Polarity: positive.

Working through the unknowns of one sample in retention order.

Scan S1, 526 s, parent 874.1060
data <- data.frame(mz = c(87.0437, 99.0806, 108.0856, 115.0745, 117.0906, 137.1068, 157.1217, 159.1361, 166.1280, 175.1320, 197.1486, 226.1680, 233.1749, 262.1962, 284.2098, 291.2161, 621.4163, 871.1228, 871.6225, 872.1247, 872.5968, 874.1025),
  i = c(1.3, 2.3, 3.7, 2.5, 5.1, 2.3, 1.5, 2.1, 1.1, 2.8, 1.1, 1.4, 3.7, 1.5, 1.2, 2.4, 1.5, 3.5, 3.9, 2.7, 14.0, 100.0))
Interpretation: By mass alone: 137.1068 C8H13N2+, 99.0806 C6H11O+, 87.0437 C4H7O2+. Formula: undetermined. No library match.

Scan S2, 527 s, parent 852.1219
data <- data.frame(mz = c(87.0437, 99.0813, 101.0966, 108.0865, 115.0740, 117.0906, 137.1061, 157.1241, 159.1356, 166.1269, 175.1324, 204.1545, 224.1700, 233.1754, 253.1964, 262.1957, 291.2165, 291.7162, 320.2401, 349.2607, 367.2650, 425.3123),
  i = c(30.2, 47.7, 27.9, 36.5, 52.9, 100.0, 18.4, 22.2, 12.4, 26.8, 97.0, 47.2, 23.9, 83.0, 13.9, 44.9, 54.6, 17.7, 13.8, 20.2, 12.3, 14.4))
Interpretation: By mass alone: 101.0966 C6H13O+, 87.0437 C4H7O2+. Formula: undetermined. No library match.

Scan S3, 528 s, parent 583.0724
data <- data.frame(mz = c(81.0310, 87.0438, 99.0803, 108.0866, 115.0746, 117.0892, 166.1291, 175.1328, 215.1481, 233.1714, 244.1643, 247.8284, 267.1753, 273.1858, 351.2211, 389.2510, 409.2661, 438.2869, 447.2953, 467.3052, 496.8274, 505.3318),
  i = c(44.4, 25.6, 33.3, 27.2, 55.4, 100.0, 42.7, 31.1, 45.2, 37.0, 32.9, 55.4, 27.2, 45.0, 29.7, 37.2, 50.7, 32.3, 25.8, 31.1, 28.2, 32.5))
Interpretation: By mass alone: 99.0803 C6H11O+, 87.0438 C4H7O2+. Formula: undetermined. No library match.

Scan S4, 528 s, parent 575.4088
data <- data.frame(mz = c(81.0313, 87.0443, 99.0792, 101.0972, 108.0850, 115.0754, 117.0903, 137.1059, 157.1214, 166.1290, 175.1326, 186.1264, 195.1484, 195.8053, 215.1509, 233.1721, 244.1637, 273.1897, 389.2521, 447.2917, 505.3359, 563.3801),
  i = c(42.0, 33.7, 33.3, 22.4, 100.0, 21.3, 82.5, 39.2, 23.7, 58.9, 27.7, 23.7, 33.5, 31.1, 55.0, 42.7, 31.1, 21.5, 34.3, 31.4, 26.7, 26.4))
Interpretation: By mass alone: 115.0754 C6H11O2+, 87.0443 C4H7O2+. Formula: undetermined. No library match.

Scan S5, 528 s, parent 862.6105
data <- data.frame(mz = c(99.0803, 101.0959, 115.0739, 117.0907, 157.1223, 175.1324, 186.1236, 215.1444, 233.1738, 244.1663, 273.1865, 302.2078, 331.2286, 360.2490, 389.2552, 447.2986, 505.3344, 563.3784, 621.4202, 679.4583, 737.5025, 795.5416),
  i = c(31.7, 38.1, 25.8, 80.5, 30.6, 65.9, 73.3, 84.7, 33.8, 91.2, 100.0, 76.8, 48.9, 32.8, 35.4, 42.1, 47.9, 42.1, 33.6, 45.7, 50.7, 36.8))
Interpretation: By mass alone: 157.1223 C9H17O2+, 117.0907 C6H13O2+, 101.0959 C6H13O+, 99.0803 C6H11O+. Formula: undetermined. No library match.

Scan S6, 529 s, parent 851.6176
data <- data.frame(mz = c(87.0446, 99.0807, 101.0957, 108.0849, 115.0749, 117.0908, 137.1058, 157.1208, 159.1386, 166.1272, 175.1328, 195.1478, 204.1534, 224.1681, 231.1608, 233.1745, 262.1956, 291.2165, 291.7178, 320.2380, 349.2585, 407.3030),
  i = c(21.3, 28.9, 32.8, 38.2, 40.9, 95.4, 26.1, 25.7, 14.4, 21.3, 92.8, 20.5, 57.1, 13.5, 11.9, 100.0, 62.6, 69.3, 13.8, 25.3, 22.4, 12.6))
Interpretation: By mass alone: 117.0908 C6H13O2+, 99.0807 C6H11O+, 87.0446 C4H7O2+. Formula: undetermined. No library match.

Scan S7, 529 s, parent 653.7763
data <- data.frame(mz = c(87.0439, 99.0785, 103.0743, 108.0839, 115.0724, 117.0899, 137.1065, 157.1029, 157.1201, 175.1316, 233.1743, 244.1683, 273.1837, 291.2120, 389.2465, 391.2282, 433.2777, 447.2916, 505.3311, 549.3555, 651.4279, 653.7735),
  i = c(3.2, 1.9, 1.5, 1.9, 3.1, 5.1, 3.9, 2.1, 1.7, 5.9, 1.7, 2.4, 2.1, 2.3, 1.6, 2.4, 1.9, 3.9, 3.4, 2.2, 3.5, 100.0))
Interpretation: By mass alone: 137.1065 C8H13N2+, 87.0439 C4H7O2+. Formula: undetermined. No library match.

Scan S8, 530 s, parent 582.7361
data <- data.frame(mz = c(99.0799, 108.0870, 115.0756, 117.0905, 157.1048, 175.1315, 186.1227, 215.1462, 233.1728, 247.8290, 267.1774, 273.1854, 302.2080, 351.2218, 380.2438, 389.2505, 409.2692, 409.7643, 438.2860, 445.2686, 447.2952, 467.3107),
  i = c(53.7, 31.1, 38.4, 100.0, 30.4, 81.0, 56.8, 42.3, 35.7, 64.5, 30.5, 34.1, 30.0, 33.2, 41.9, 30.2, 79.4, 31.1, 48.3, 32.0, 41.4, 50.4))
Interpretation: By mass alone: 115.0756 C6H11O2+. Formula: undetermined. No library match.

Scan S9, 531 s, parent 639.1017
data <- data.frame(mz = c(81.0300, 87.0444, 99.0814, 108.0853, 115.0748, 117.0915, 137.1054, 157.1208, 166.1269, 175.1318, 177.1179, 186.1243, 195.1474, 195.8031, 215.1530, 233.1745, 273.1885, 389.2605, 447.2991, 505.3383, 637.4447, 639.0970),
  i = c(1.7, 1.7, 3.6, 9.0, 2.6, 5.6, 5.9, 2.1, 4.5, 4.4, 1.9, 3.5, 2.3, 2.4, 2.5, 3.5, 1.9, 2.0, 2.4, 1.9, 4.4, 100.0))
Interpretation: By mass alone: 117.0915 C6H13O2+, 87.0444 C4H7O2+. Formula: undetermined. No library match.

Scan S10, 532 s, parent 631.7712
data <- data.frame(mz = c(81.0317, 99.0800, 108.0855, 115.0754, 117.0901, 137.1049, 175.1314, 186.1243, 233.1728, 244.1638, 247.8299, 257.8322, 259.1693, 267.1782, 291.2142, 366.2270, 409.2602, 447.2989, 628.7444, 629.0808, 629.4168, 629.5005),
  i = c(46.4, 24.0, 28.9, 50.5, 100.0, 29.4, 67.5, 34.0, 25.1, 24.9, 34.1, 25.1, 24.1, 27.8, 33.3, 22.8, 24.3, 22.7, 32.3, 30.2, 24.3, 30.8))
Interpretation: By mass alone: 115.0754 C6H11O2+. Formula: undetermined. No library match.

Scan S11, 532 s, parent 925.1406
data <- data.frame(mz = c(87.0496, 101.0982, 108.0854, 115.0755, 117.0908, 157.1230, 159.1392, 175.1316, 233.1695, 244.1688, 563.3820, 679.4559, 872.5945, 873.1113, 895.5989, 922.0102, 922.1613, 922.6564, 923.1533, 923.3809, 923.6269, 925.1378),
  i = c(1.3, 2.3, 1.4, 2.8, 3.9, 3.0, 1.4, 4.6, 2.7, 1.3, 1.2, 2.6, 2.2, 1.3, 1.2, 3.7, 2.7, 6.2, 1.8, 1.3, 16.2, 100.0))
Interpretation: By mass alone: 117.0908 C6H13O2+, 115.0755 C6H11O2+. Formula: undetermined. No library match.

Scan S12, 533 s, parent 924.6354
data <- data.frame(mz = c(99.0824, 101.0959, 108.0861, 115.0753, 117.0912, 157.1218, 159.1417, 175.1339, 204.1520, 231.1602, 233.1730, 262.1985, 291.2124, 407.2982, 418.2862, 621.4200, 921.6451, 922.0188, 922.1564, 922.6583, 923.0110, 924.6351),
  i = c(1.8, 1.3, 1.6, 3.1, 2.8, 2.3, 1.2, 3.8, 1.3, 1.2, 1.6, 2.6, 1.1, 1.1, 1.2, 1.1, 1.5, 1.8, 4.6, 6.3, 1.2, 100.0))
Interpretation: By mass alone: 117.0912 C6H13O2+, 115.0753 C6H11O2+, 101.0959 C6H13O+. Formula: undetermined. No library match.

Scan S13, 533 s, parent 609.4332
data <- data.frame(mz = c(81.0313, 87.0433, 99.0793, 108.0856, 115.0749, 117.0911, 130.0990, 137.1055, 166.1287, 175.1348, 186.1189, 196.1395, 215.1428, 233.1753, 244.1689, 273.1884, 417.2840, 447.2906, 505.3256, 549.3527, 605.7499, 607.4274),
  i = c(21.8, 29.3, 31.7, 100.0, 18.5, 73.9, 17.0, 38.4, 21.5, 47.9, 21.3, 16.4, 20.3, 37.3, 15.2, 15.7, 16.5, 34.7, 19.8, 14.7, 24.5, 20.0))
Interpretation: By mass alone: 117.0911 C6H13O2+, 87.0433 C4H7O2+. Formula: undetermined. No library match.

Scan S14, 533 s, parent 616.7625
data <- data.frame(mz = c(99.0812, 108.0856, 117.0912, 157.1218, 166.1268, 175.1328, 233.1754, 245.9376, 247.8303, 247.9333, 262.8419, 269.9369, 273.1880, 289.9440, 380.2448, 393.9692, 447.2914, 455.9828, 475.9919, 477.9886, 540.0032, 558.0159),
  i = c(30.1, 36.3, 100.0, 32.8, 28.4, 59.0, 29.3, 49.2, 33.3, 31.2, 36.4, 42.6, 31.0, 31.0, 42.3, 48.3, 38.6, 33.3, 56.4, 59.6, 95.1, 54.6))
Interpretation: Reads as inorganic or metal-containing ion. This scan alone may not settle the call. Estimated probability 0.78.

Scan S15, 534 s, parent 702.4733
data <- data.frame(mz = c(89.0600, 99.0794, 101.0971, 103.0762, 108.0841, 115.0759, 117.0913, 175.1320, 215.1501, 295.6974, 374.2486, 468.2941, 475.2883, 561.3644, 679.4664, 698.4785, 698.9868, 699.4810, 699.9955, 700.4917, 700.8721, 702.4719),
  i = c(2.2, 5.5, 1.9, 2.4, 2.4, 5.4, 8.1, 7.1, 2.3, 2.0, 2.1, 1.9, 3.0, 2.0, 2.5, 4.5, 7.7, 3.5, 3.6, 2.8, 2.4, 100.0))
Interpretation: By mass alone: 117.0913 C6H13O2+, 89.0600 C4H9O2+. Formula: undetermined. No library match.

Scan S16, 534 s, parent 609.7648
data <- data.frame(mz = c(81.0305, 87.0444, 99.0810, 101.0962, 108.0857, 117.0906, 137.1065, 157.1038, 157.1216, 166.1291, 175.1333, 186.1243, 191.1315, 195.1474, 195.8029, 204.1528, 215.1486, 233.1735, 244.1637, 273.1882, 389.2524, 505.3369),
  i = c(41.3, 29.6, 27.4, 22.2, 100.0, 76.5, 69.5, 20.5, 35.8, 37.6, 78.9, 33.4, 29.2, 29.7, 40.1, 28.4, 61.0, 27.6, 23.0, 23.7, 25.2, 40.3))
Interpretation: By mass alone: 137.1065 C8H13N2+, 101.0962 C6H13O+, 87.0444 C4H7O2+. Formula: undetermined. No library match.

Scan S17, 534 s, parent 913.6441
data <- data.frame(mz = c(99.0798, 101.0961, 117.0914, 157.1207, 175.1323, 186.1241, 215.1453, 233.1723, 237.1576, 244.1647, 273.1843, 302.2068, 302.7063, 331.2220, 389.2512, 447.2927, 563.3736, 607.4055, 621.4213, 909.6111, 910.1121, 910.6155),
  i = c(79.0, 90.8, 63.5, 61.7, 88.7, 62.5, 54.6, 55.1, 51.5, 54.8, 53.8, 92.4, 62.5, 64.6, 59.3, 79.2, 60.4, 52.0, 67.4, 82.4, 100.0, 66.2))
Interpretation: By mass alone: 117.0914 C6H13O2+, 101.0961 C6H13O+. Formula: undetermined. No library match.

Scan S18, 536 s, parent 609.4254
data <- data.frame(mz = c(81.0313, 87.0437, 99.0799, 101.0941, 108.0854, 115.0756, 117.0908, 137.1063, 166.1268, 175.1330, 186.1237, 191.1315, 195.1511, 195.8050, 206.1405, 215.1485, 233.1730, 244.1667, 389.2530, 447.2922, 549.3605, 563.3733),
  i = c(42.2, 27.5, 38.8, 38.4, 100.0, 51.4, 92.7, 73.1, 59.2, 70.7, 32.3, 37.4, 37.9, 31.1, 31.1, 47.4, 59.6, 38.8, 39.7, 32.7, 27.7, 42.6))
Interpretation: By mass alone: 117.0908 C6H13O2+, 115.0756 C6H11O2+, 87.0437 C4H7O2+. Formula: undetermined. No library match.

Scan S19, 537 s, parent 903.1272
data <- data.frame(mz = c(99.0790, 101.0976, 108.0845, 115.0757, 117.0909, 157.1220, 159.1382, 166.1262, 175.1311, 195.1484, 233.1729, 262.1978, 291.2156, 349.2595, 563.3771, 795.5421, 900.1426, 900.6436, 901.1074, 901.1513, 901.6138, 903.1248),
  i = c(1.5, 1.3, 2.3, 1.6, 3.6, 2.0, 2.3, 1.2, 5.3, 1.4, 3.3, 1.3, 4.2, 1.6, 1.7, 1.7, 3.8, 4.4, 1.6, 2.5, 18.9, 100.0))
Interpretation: By mass alone: 159.1382 C9H19O2+, 157.1220 C9H17O2+, 117.0909 C6H13O2+, 115.0757 C6H11O2+. Formula: undetermined. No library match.

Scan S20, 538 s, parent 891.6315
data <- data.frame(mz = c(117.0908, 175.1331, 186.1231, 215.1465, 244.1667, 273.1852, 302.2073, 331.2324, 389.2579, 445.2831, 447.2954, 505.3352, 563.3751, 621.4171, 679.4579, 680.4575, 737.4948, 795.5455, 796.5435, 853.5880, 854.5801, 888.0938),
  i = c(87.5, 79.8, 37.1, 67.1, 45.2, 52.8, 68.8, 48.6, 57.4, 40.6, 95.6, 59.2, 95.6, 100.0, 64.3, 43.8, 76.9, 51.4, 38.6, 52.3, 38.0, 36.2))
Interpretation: By mass alone: 117.0908 C6H13O2+. Formula: undetermined. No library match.

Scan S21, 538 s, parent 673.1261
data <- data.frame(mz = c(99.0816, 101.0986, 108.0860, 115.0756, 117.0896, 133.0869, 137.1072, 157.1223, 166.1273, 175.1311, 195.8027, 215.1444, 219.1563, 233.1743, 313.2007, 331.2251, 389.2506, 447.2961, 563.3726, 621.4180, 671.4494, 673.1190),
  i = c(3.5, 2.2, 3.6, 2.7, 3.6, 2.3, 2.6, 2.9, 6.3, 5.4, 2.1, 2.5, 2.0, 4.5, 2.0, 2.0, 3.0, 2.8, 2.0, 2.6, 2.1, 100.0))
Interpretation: By mass alone: 157.1223 C9H17O2+, 137.1072 C8H13N2+, 115.0756 C6H11O2+. Formula: undetermined. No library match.

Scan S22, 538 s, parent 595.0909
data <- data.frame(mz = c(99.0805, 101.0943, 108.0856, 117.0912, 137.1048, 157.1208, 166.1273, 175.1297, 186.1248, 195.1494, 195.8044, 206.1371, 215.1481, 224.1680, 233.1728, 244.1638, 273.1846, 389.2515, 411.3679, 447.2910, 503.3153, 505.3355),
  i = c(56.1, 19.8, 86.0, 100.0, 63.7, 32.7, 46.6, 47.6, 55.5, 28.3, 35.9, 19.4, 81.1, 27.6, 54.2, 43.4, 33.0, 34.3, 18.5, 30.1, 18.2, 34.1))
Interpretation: By mass alone: 117.0912 C6H13O2+, 99.0805 C6H11O+. Formula: undetermined. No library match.
